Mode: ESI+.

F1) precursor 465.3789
(85.100,15) C6H13+ | (89.059,53) | (113.132,11) C8H17+ | (127.144,8) | (133.085,67) |
(135.108,4) | (142.172,4) | (177.112,27) | (183.213,8) | (184.219,6) |
(195.111,6) | (227.238,5) | (239.146,6) | (240.150,5) | (271.270,5) |
(283.177,100) | (284.175,9) | (421.361,4) | (465.379,89) C25H53O7+ (precursor)
ID: Likely formula C25H52O7 ([M+H]+, ion C25H53O7+). This scan alone may not settle the call. Retention 6.6 min.
Structure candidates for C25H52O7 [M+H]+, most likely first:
  CCCCCCCCCCCCCOCCOCCOCCOCCOCCOCCO 0.22
  CC(C)CCCCCCCCCCOCCOCCOCCOCCOCCOCCO 0.04
  not listed 0.74

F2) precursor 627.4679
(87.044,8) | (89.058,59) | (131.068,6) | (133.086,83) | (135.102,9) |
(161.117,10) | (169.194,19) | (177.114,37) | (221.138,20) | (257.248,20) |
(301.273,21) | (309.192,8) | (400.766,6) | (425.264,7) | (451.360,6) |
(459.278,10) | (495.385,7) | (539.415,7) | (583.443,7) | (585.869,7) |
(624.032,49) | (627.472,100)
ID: Small ions: 161.117 C8H17O3+, 133.086 C6H13O3+, 87.044 C4H7O2+. No confident formula. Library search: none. Retention 6.4 min.

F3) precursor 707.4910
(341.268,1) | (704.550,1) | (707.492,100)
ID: Tentative composition C46H69NaO2P+. This scan alone may not settle the call. Retention 6.5 min.

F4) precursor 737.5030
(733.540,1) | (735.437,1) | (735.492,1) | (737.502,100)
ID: Tentative composition C36H74NaO13+. Another ion of the same compound would help confirm this. Retention 6.4 min.

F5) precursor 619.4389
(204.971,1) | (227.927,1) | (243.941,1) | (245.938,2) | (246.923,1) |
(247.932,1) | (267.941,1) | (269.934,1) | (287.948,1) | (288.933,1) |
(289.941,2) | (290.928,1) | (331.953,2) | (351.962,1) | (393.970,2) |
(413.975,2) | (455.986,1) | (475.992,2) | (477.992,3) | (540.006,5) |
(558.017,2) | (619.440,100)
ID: Tentative composition C31H64NaO10+. Another ion of the same compound would help confirm this. Retention 6.5 min.

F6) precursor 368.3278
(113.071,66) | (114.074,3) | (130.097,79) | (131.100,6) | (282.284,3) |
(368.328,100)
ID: Formula candidates: C21H42N3O2+ (49% of fragment height). The first would be C21H41N3O2 as [M+H]+. Under C21H42N3O2+: main product ions: 130.097 C5H12N3O+, 113.071 C5H9N2O+. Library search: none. Retention 6.5 min.

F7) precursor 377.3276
(89.058,39) | (107.068,8) | (133.087,27) | (151.099,8) | (177.110,17) |
(183.214,7) | (195.086,5) | (195.122,100) C8H19O5+ | (196.121,6) | (262.115,4) |
(377.329,32) C21H45O5+ (precursor)
ID: Likely formula C21H44O5 ([M+H]+, ion C21H45O5+). This scan alone may not settle the call. Retention 6.6 min.
Structure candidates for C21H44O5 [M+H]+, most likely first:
  2-[2-[2-(2-tridecoxyethoxy)ethoxy]ethoxy]ethanol, CCCCCCCCCCCCCOCCOCCOCCOCCO 0.28
  1-[2-[2-[2-(2-pentoxyethoxy)ethoxy]ethoxy]ethoxy]octane, CCCCCCCCOCCOCCOCCOCCOCCCCC 0.03
  1-[2-[2-[2-(2-hexoxyethoxy)ethoxy]ethoxy]ethoxy]heptane, CCCCCCCOCCOCCOCCOCCOCCCCCC 0.03
  not listed 0.66

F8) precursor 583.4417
(85.101,13) C6H13+ | (87.044,9) C4H7O2+ | (89.058,81) | (107.069,9) | (117.091,16) C6H13O2+ |
(133.086,100) C6H13O3+ | (134.087,9) | (169.199,11) | (175.095,7) | (177.112,60) C8H17O4+ |
(213.220,16) | (221.138,23) C10H21O5+ | (239.154,10) | (257.246,47) C16H33O2+ | (283.173,8) |
(301.275,29) | (309.190,8) C14H29O7+ | (327.196,9) | (353.231,9) | (415.253,24) C18H39O10+ |
(495.395,11) | (583.441,94) C30H63O10+ (precursor)
ID: Tentatively Polidocanol, CCCCCCCCCCCCOCCOCCOCCOCCOCCOCCOCCOCCOCCO or a related isomer (C30H62O10, [M+H]+). Retention 6.4 min.
Structure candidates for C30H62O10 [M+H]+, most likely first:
  Polidocanol, CCCCCCCCCCCCOCCOCCOCCOCCOCCOCCOCCOCCOCCO 0.57
  not listed 0.43
